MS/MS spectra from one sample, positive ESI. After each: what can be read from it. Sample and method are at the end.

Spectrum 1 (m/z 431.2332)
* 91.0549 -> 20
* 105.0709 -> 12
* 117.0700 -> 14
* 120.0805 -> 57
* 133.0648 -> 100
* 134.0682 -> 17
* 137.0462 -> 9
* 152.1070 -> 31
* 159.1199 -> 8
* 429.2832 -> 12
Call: Ion formula probably C27H31N2O3+. (p = 0.61). Retention 330 s.
Chance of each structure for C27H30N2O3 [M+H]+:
- Cc1cc(C)cc(C(=O)NC(Cc2ccccc2)C(=O)NC(CO)Cc2ccccc2)c1 (in silico), p=0.11
- something else, p=0.89
Fragment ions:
- m/z 91.0549 C7H7+
- m/z 117.0700 C9H9+
- m/z 120.0805 C8H10N+
- m/z 133.0648 C9H9O+
- m/z 152.1070 C9H14NO+

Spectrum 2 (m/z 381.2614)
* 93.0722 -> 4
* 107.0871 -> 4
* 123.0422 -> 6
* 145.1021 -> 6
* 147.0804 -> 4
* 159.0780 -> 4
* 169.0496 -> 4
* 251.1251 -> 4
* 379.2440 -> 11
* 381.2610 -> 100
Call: Ion formula probably C23H35F2O2+. A better scan would help confirm this. Retention 306 s.

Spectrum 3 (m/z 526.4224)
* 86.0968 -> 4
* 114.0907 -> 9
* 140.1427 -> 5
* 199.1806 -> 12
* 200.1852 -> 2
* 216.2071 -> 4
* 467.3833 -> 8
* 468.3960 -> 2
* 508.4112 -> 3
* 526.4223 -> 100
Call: Ion formula probably C29H56N3O5+. A better scan would help confirm this. (p = 0.76). Retention 287 s.
Fragment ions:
- m/z 86.0968 C5H12N+
- m/z 114.0907 C6H12NO+
- m/z 140.1427 C9H18N+
- m/z 199.1806 C11H23N2O+
- m/z 216.2071 C11H26N3O+
- m/z 467.3833 C27H51N2O4+
- m/z 508.4112 C29H54N3O4+
- m/z 526.4223 precursor

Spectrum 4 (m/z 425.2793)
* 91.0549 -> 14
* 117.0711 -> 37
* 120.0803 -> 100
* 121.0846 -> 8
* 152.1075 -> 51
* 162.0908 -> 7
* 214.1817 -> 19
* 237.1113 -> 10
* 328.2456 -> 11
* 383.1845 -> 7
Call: By mass alone: 152.1075 C9H14NO+, 120.0803 C8H10N+. Commonly read as 120.0803 (phenylalanine immonium), though other structures fit. Formula: undetermined. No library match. Retention 368 s.

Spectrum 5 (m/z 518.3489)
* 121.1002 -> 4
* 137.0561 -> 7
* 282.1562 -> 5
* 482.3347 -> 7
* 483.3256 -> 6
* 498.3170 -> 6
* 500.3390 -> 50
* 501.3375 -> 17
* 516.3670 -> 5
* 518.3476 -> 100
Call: Ion formula probably C30H48NO6+. Retention 313 s.

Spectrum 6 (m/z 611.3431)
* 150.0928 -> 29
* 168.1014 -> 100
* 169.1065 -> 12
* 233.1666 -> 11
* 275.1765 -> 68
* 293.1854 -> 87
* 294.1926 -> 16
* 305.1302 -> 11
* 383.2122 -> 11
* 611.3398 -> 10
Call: Ion C33H47N4O7+, likely [M+H]+ of C33H46N4O7; structure open. A better scan would help confirm this. (p = 0.75). Retention 292 s.
Fragment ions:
- m/z 168.1014 C9H14NO2+
- m/z 293.1854 C16H25N2O3+
- m/z 611.3398 precursor

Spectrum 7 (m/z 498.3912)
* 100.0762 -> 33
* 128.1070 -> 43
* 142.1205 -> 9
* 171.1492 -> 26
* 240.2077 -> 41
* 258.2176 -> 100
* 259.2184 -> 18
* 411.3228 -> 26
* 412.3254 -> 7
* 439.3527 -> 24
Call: Ion formula probably C27H52N3O5+. (p = 0.82). Retention 310 s.
Fragment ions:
- m/z 100.0762 C5H10NO+
- m/z 128.1070 C7H14NO+
- m/z 171.1492 C9H19N2O+
- m/z 240.2077 C13H26N3O+
- m/z 258.2176 C13H28N3O2+
- m/z 411.3228 C23H43N2O4+
- m/z 439.3527 C25H47N2O4+

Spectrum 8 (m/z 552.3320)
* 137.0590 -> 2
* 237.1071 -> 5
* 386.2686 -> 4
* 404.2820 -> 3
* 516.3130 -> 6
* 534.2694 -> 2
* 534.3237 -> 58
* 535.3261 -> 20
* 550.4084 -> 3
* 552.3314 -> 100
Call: Ion formula probably C33H46NO6+. A better scan would help confirm this. Retention 313 s.

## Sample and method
Organism: Ceratotherium simum simum
Mass spectrometer: maXis
Preparation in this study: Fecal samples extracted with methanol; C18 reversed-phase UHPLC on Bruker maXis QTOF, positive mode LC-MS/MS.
Material: feces
Method: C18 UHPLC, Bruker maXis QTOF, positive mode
Extract: methanol
Project: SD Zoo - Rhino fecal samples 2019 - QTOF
